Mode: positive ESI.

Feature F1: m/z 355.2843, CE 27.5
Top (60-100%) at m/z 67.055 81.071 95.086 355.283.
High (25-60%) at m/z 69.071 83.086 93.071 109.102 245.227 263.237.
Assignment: Likely formula C21H38O4 ([M+H]+, ion C21H39O4+).
Peak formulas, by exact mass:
  67.055 = C5H7+
  69.071 = C5H9+
  81.071 = C6H9+
  83.086 = C6H11+
  93.071 = C7H9+
  95.086 = C7H11+
  109.102 = C8H13+
  245.227 = C18H29+
  263.237 = C18H31O+
  355.283 = C21H39O4+ (precursor)

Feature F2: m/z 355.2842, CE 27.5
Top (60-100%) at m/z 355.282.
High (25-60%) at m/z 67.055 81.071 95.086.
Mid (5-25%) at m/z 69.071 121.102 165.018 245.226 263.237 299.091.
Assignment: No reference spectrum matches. Formula: undetermined. Low-mass fragments fit 121.102 C9H13+, 95.086 C7H11+.

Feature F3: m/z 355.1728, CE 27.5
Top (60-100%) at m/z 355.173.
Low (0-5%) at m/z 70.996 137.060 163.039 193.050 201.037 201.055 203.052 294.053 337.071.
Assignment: Ion formula probably C16H28NaO7+.
Peak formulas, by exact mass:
  137.060 = C8H9O2+
  163.039 = C9H7O3+
  193.050 = C10H9O4+
  201.037 = C6H10NaO6+
  203.052 = C6H12NaO6+
  355.173 = C16H28NaO7+ (precursor)

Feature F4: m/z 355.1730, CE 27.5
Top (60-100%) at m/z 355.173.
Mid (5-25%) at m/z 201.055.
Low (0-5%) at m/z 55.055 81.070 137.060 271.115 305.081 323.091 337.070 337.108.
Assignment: Ion formula probably C16H28NaO7+. The call may need more than this one scan.
Peak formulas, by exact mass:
  55.055 = C4H7+
  81.070 = C6H9+
  137.060 = C8H9O2+
  271.115 = C11H20NaO6+
  355.173 = C16H28NaO7+ (precursor)

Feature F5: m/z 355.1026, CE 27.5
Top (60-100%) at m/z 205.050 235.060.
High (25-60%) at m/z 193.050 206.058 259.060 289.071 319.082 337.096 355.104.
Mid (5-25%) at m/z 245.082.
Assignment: [M+H]+ of C16H18O9; a weak lead is Biflorin, Cc1cc(=O)c2c(O)c(C3OC(CO)C(O)C(O)C3O)c(O)cc2o1 or something close to it.
Peak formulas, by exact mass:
  193.050 = C10H9O4+
  205.050 = C11H9O4+
  206.058 = C11H10O4+•
  235.060 = C12H11O5+
  245.082 = C14H13O4+
  259.060 = C14H11O5+
  289.071 = C15H13O6+
  319.082 = C16H15O7+
  355.104 = C16H19O9+ (precursor)
Chance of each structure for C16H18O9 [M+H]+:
  Biflorin, Cc1cc(=O)c2c(O)c(C3OC(CO)C(O)C(O)C3O)c(O)cc2o1 (0.37)
  Isobiflorin, Cc1cc(=O)c2c(O)cc(O)c(C3OC(CO)C(O)C(O)C3O)c2o1 (0.21)
  not listed (0.42)

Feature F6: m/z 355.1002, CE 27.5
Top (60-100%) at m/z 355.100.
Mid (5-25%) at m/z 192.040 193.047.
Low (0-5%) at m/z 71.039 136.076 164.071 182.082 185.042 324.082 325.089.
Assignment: [M+Na]+ of C14H20O9; a weak lead is Leonuriside A, COc1cc(O)cc(OC)c1OC1OC(CO)C(O)C(O)C1O or something close to it. Class: Organooxygen compounds.
Peak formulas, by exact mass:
  185.042 = C6H10NaO5+
  192.040 = C8H9NaO4+•
  193.047 = C8H10NaO4+
  324.082 = C13H17NaO8+•
  355.100 = C14H20NaO9+ (precursor)
Chance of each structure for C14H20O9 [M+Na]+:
  Leonuriside A, COc1cc(O)cc(OC)c1OC1OC(CO)C(O)C(O)C1O (0.32)
  Koaburaside, COc1cc(OC2OC(CO)C(O)C(O)C2O)cc(OC)c1O (0.16)
  not listed (0.52)

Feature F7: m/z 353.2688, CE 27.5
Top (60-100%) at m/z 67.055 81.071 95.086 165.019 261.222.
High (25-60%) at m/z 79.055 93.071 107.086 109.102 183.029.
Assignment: A weak lead: MG 18:3, C21H36O4, [M+H]+.
Peak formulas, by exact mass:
  67.055 = C5H7+
  79.055 = C6H7+
  81.071 = C6H9+
  93.071 = C7H9+
  95.086 = C7H11+
  107.086 = C8H11+
  109.102 = C8H13+
  261.222 = C18H29O+

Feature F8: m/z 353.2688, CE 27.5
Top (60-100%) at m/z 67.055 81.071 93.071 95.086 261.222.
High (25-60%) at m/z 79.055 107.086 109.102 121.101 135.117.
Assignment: A weak lead: MG 18:3, C21H36O4, [M+H]+.
Peak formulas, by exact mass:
  67.055 = C5H7+
  79.055 = C6H7+
  81.071 = C6H9+
  93.071 = C7H9+
  95.086 = C7H11+
  107.086 = C8H11+
  109.102 = C8H13+
  121.101 = C9H13+
  135.117 = C10H15+
  261.222 = C18H29O+

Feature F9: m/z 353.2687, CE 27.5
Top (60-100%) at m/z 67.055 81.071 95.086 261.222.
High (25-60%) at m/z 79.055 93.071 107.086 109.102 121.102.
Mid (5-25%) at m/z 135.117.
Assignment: A weak lead: MG 18:3, C21H36O4, [M+H]+.
Peak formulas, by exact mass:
  67.055 = C5H7+
  79.055 = C6H7+
  81.071 = C6H9+
  93.071 = C7H9+
  95.086 = C7H11+
  107.086 = C8H11+
  109.102 = C8H13+
  121.102 = C9H13+
  135.117 = C10H15+
  261.222 = C18H29O+

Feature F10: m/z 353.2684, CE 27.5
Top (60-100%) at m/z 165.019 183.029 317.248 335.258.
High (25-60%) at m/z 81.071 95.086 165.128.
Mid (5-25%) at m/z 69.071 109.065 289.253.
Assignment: Ion formula probably C21H37O4+.
Peak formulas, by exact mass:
  69.071 = C5H9+
  81.071 = C6H9+
  95.086 = C7H11+
  109.065 = C7H9O+
  165.128 = C11H17O+
  289.253 = C20H33O+
  317.248 = C21H33O2+
  335.258 = C21H35O3+

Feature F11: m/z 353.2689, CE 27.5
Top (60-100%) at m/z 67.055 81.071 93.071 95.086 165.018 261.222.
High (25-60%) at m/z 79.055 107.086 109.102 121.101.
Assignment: A weak lead: MG 18:3, C21H36O4, [M+H]+.
Peak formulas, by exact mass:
  67.055 = C5H7+
  79.055 = C6H7+
  81.071 = C6H9+
  93.071 = C7H9+
  95.086 = C7H11+
  107.086 = C8H11+
  109.102 = C8H13+
  121.101 = C9H13+
  261.222 = C18H29O+

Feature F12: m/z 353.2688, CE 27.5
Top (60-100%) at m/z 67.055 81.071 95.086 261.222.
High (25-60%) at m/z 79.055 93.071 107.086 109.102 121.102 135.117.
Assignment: A weak lead: MG 18:3, C21H36O4, [M+H]+.
Peak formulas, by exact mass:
  67.055 = C5H7+
  79.055 = C6H7+
  81.071 = C6H9+
  93.071 = C7H9+
  95.086 = C7H11+
  107.086 = C8H11+
  109.102 = C8H13+
  121.102 = C9H13+
  135.117 = C10H15+
  261.222 = C18H29O+

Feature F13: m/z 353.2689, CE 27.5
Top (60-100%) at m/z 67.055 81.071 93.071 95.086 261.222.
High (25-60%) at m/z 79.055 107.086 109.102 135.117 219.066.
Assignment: A weak lead: MG 18:3, C21H36O4, [M+H]+.
Peak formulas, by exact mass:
  67.055 = C5H7+
  79.055 = C6H7+
  81.071 = C6H9+
  93.071 = C7H9+
  95.086 = C7H11+
  107.086 = C8H11+
  109.102 = C8H13+
  135.117 = C10H15+
  261.222 = C18H29O+

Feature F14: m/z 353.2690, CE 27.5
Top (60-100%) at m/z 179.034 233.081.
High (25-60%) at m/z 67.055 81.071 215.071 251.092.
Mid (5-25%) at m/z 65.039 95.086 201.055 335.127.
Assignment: Ion formula probably C21H37O4+.

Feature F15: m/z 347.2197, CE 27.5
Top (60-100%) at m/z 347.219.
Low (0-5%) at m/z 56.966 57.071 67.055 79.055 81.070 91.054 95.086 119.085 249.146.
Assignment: Likely formula C19H32O4 ([M+Na]+, ion C19H32NaO4+).
Peak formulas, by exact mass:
  57.071 = C4H9+
  67.055 = C5H7+
  79.055 = C6H7+
  81.070 = C6H9+
  91.054 = C7H7+
  95.086 = C7H11+
  119.085 = C9H11+
  249.146 = C13H22NaO3+
  347.219 = C19H32NaO4+ (precursor)
Chance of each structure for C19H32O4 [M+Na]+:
  Protolichesterinic acid, C=C1C(=O)OC(CCCCCCCCCCCCC)C1C(=O)O (0.21)
  not listed (0.79)

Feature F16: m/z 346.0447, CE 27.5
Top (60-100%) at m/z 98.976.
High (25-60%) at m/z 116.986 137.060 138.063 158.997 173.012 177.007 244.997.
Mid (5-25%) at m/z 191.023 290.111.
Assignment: Reads as metal adduct ion.

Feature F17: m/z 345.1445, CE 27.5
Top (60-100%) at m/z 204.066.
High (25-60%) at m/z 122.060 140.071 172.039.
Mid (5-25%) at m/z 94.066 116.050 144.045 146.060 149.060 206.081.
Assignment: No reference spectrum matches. Formula candidates: C18H21N2O5+ 0.57. If right, neutral C18H20N2O5, [M+H]+. Under C18H21N2O5+: fragment formulas: 206.081 C11H12NO3+, 204.066 C11H10NO3+, 172.039 C10H6NO2+, 149.060 C9H9O2+, 146.060 C9H8NO+, 144.045 C9H6NO+, 140.071 C7H10NO2+, 122.060 C7H8NO+, 116.050 C8H6N+, 94.066 C6H8N+.

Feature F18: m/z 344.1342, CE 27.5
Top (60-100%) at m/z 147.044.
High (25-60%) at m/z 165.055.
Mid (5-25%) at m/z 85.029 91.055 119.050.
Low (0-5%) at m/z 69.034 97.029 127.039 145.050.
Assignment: [M+NH4]+ of C15H18O8; a weak lead is Coumaroyl Hexoside, O=C(C=Cc1ccc(O)cc1)OC1OC(CO)C(O)C(O)C1O or something close to it. Class: Cinnamic acids and derivatives.
Peak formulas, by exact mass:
  85.029 = C4H5O2+
  91.055 = C7H7+
  119.050 = C8H7O+
  147.044 = C9H7O2+
  165.055 = C9H9O3+
Chance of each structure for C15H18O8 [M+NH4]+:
  Coumaroyl Hexoside, O=C(C=Cc1ccc(O)cc1)OC1OC(CO)C(O)C(O)C1O (0.55)
  O=C(C=Cc1ccccc1O)OC1OC(CO)C(O)C(O)C1O (0.05)
  O=C(C=Cc1ccc(O)cc1)OCC1OC(O)C(O)C(O)C1O (0.04)
  O=C(O)C=Cc1ccc(OC2OC(CO)C(O)C(O)C2O)cc1 (0.04)
  not listed (0.32)

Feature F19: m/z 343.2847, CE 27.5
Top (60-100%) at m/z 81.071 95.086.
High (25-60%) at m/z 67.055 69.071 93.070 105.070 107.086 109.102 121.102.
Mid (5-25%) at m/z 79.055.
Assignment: Likely formula C20H38O4 ([M+H]+, ion C20H39O4+).
Peak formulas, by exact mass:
  67.055 = C5H7+
  69.071 = C5H9+
  79.055 = C6H7+
  81.071 = C6H9+
  93.070 = C7H9+
  95.086 = C7H11+
  105.070 = C8H9+
  107.086 = C8H11+
  109.102 = C8H13+
  121.102 = C9H13+

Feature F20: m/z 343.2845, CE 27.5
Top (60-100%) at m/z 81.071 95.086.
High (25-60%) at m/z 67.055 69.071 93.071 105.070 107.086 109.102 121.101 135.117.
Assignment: Likely formula C20H38O4 ([M+H]+, ion C20H39O4+).
Peak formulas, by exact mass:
  67.055 = C5H7+
  69.071 = C5H9+
  81.071 = C6H9+
  93.071 = C7H9+
  95.086 = C7H11+
  105.070 = C8H9+
  107.086 = C8H11+
  109.102 = C8H13+
  121.101 = C9H13+
  135.117 = C10H15+

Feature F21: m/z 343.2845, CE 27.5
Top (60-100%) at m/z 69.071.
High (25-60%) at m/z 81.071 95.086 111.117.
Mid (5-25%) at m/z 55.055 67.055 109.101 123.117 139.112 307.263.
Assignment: Likely formula C20H38O4 ([M+H]+, ion C20H39O4+).
Peak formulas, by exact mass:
  55.055 = C4H7+
  67.055 = C5H7+
  69.071 = C5H9+
  81.071 = C6H9+
  95.086 = C7H11+
  109.101 = C8H13+
  111.117 = C8H15+
  123.117 = C9H15+
  139.112 = C9H15O+
  307.263 = C20H35O2+

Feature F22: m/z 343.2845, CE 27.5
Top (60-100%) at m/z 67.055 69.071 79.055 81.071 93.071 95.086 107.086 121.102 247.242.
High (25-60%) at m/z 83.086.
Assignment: Likely formula C20H38O4 ([M+H]+, ion C20H39O4+).
Peak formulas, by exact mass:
  67.055 = C5H7+
  69.071 = C5H9+
  79.055 = C6H7+
  81.071 = C6H9+
  83.086 = C6H11+
  93.071 = C7H9+
  95.086 = C7H11+
  107.086 = C8H11+
  121.102 = C9H13+
  247.242 = C18H31+

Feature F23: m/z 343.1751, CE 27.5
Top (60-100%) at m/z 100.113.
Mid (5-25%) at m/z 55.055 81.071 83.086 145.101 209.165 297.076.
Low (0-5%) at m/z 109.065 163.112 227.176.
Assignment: Likely formula C17H26O7 ([M+H]+, ion C17H27O7+). Some main peaks are unassigned, so the spectrum may be mixed.

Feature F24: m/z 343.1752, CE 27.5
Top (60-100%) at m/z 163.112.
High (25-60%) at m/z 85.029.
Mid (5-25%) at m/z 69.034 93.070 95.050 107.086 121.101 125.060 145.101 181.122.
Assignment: Likely formula C17H26O7 ([M+H]+, ion C17H27O7+).
Peak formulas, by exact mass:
  69.034 = C4H5O+
  85.029 = C4H5O2+
  93.070 = C7H9+
  95.050 = C6H7O+
  107.086 = C8H11+
  121.101 = C9H13+
  125.060 = C7H9O2+
  145.101 = C11H13+
  163.112 = C11H15O+
  181.122 = C11H17O2+
Chance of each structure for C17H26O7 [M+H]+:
  Jasmolone glucoside, CCC=CCC1=C(C)C(OC2OC(CO)C(O)C(O)C2O)CC1=O (0.13)
  not listed (0.87)

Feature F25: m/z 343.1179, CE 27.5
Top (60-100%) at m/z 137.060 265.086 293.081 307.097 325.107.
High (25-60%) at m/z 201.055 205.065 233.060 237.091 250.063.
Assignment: [M+H]+ of C19H18O6; a weak lead is Decarboxylated 8,5'-diferulic acid, COc1cc(C=Cc2cc(C=CC(=O)O)cc(OC)c2O)ccc1O or something close to it.
Peak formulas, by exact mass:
  137.060 = C8H9O2+
  201.055 = C12H9O3+
  205.065 = C15H9O+
  233.060 = C16H9O2+
  237.091 = C16H13O2+
  250.063 = C16H10O3+•
  265.086 = C17H13O3+
  293.081 = C18H13O4+
  307.097 = C19H15O4+
  325.107 = C19H17O5+
Chance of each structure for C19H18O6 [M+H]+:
  Decarboxylated 8,5'-diferulic acid, COc1cc(C=Cc2cc(C=CC(=O)O)cc(OC)c2O)ccc1O (0.09)
  COc1cc(C=Cc2cc(O)c(OC)cc2C=CC(=O)O)ccc1O (0.09)
  not listed (0.82)

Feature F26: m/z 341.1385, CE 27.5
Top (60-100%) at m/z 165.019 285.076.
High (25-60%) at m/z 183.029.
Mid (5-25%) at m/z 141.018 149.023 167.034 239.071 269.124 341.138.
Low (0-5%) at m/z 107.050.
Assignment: [M+H]+ of C20H20O5; probably 6-Prenylnaringenin, CC(C)=CCc1c(O)cc2c(c1O)C(=O)CC(c1ccc(O)cc1)O2 or a near isomer. Class: Flavonoids.
Peak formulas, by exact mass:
  107.050 = C7H7O+
  141.018 = C6H5O4+
  149.023 = C8H5O3+
  165.019 = C8H5O4+
  167.034 = C8H7O4+
  183.029 = C8H7O5+
  239.071 = C15H11O3+
  285.076 = C16H13O5+
  341.138 = C20H21O5+ (precursor)
Chance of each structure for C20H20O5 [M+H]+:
  8-Prenylnaringenin, CC(C)=CCc1c(O)cc(O)c2c1OC(c1ccc(O)cc1)CC2=O (0.30)
  6-Prenylnaringenin, CC(C)=CCc1c(O)cc2c(c1O)C(=O)CC(c1ccc(O)cc1)O2 (0.21)
  not listed (0.49)

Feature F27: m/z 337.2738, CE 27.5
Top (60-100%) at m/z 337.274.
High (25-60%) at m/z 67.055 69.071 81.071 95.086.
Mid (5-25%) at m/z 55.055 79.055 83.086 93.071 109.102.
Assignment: A weak lead: MG 18:2, C21H38O4, [M+H-H2O]+.
Peak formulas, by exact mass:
  55.055 = C4H7+
  67.055 = C5H7+
  69.071 = C5H9+
  79.055 = C6H7+
  81.071 = C6H9+
  83.086 = C6H11+
  93.071 = C7H9+
  95.086 = C7H11+
  109.102 = C8H13+
  337.274 = C21H37O3+ (precursor)

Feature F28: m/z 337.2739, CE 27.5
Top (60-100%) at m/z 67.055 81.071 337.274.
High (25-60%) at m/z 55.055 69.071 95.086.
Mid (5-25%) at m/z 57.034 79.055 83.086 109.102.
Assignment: Probably MG 18:2, C21H38O4, as [M+H-H2O]+.
Peak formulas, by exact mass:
  55.055 = C4H7+
  57.034 = C3H5O+
  67.055 = C5H7+
  69.071 = C5H9+
  79.055 = C6H7+
  81.071 = C6H9+
  83.086 = C6H11+
  95.086 = C7H11+
  109.102 = C8H13+
  337.274 = C21H37O3+ (precursor)

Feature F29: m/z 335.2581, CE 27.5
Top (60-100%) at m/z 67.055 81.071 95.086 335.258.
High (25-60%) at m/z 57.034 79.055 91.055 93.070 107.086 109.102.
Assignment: A weak lead: MG 18:3, C21H36O4, [M+H-H2O]+.
Peak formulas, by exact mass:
  57.034 = C3H5O+
  67.055 = C5H7+
  79.055 = C6H7+
  81.071 = C6H9+
  91.055 = C7H7+
  93.070 = C7H9+
  95.086 = C7H11+
  107.086 = C8H11+
  109.102 = C8H13+
  335.258 = C21H35O3+ (precursor)

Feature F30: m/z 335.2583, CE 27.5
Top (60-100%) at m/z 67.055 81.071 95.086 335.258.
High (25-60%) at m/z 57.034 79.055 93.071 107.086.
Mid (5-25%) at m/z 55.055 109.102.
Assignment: A weak lead: MG 18:3, C21H36O4, [M+H-H2O]+.
Peak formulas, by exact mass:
  55.055 = C4H7+
  57.034 = C3H5O+
  67.055 = C5H7+
  79.055 = C6H7+
  81.071 = C6H9+
  93.071 = C7H9+
  95.086 = C7H11+
  107.086 = C8H11+
  109.102 = C8H13+
  335.258 = C21H35O3+ (precursor)

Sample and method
Source given for the study: Rhynchosia volubilis
Instrument: Q Exactive
Study: Reference metabolome of Rhynchosia volubilis, several tissues, redundant spectra removed
